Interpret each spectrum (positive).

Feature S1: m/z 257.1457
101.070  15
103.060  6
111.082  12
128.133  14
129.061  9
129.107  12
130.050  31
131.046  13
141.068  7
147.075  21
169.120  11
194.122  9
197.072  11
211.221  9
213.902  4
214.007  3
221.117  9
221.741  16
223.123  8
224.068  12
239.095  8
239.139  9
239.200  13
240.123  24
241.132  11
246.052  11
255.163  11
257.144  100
Small ions: 147.075 C5H11N2O3+, 101.070 C4H9N2O+. Elutes at 166 s.

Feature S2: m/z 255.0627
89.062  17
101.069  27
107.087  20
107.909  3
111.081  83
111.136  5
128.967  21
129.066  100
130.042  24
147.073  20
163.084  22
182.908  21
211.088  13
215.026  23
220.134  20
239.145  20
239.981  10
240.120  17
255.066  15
Small ions: 101.069 C4H9N2O+. Candidate ion formulas, none certain: C10H11N2O6+ (40% of fragment height). Elutes at 172 s.

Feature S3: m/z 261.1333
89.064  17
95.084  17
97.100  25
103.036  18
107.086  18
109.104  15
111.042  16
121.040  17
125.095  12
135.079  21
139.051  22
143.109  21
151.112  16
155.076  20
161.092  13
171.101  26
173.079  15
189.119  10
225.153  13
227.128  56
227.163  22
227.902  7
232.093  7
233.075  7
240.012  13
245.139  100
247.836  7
Small ions: 107.086 C8H11+, 97.100 C7H13+. Candidate ion formulas, none certain: C12H21O6+ (47% of fragment height). Elutes at 186 s.

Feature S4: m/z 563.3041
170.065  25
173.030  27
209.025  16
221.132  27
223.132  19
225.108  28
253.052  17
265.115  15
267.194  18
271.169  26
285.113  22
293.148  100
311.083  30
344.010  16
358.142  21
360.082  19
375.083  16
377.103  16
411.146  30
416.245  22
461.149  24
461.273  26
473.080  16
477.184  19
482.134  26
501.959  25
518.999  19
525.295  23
Tentatively the lipid FA 8:1 amide of glutamine (C13H22N2O4, [2M+Na]+). Another ion of the same compound would help confirm this. Estimated probability 0.60. Elutes at 192 s.
Annotated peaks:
  525.295 C25H41N4O8+ loss of CH3Na
  416.245 C24H34NO5+
  411.146 C15H24N4NaO8+
  311.083 C11H16N2NaO7+
  271.169 C18H23O2+

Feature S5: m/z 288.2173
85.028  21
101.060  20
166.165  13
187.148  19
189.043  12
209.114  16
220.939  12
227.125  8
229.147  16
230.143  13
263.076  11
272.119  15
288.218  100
Ion formula probably C15H30NO4+. Elutes at 226 s.

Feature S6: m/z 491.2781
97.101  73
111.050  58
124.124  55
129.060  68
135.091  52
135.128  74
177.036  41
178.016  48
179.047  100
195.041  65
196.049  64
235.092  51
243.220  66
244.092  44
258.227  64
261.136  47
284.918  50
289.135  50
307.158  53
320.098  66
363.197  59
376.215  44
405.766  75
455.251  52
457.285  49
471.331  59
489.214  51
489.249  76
Small ions: 97.101 C7H13+. Elutes at 238 s.

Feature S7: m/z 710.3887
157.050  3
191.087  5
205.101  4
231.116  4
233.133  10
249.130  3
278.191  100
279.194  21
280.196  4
Candidate ion formulas, none certain: C33H61NO13P+ (80% of fragment height). Elutes at 253 s.

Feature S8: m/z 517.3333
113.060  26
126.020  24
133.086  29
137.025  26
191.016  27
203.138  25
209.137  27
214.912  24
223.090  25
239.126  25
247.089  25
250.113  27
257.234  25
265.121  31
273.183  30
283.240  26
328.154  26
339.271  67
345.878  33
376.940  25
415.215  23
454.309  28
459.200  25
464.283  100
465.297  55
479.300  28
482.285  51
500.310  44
[M+NH4]+ of C26H45NO6S; a weak lead is Taurochenodeoxycholic acid, CC(CCC(=O)NCCS(=O)(=O)O)C1CCC2C3C(O)CC4CC(O)CCC4(C)C3CCC12C or something close to it. Likely class: Steroids and steroid derivatives. Estimated probability 0.58. Elutes at 274 s.
Chance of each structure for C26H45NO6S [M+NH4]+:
  Taurochenodeoxycholic acid, CC(CCC(=O)NCCS(=O)(=O)O)C1CCC2C3C(O)CC4CC(O)CCC4(C)C3CCC12C, p=0.04
  Taurodeoxycholic acid, CC(CCC(=O)NCCS(=O)(=O)O)C1CCC2C3CCC4CC(O)CCC4(C)C3CC(O)C12C, p=0.03
  CC(CCC(=O)NCCS(=O)(=O)O)C1CCC2C3C(O)CC4C(O)CCCC4(C)C3CCC12C, p=0.03
  something else, p=0.90
Annotated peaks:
  465.297 C22H45N2O6S+ loss of C4H4
  464.283 C26H42NO4S+ loss of 2 H2O + NH3
  415.215 C21H35O6S+
  339.271 C21H39OS+
  328.154 C16H26NO4S+
  239.126 C13H19O4+
  223.090 C11H15N2OS+
  203.138 C9H19N2O3+
  191.016 C10H7O2S+
  113.060 C6H9O2+

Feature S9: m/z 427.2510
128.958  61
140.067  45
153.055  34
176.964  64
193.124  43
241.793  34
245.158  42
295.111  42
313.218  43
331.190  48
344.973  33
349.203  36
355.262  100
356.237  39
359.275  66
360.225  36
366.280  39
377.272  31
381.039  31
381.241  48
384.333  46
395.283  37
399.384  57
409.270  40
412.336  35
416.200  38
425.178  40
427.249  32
Precursor loses C6H6 to 349.203. Elutes at 288 s.

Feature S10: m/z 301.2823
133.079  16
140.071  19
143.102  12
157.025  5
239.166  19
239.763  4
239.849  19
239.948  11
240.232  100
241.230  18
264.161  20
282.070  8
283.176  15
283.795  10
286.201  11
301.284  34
Ion formula probably C17H37N2O2+. This scan alone may not settle the call. Elutes at 292 s.

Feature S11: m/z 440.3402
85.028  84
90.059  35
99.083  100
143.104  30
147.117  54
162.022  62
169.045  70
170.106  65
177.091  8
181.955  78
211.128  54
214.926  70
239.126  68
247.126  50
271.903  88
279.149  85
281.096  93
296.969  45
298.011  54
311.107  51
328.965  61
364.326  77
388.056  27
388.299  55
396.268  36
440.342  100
Small ions: 147.117 C11H15+, 85.028 C4H5O2+. Elutes at 296 s.

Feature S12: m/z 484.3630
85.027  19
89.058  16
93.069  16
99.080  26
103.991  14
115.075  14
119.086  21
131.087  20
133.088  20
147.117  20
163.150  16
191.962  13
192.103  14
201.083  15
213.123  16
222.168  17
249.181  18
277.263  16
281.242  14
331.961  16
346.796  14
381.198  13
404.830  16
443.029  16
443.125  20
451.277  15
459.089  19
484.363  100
Ion formula probably C27H50NO6+. Elutes at 316 s.

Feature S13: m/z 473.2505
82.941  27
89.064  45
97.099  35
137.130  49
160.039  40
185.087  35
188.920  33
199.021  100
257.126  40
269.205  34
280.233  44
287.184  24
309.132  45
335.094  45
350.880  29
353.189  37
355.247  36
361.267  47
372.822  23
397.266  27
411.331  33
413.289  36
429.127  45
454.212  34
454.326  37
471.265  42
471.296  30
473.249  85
Ion formula probably C25H38NaO7+. Another ion of the same compound would help confirm this. Some main peaks are unassigned, so the spectrum may be mixed. Elutes at 340 s.

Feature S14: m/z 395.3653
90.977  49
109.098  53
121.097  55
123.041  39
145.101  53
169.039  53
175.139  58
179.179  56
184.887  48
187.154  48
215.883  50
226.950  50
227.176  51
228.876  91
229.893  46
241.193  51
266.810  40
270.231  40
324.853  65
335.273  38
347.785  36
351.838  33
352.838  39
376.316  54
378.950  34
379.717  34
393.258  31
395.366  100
Ion formula probably C29H47+. This scan alone may not settle the call. Some main peaks are unassigned, so the spectrum may be mixed. Elutes at 525 s.

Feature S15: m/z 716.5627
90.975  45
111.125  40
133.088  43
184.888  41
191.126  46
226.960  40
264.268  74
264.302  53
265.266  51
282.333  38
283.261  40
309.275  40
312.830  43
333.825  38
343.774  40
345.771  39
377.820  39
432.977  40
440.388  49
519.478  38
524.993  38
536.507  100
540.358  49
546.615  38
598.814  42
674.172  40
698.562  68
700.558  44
Ion formula probably C40H78NO9+. This scan alone may not settle the call. Some main peaks are unassigned, so the spectrum may be mixed. Elutes at 554 s.

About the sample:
Organism: Homo sapiens
Mass spectrometer: maXis
Study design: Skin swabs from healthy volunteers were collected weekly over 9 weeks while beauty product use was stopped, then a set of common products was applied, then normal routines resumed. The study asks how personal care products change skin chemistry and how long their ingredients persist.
This injection: material: skin swab, Armpit; treatment: personal products before study; method: C18 positive ESI, maXis Q-TOF; time: week 0.5; clinical group: healthy
Data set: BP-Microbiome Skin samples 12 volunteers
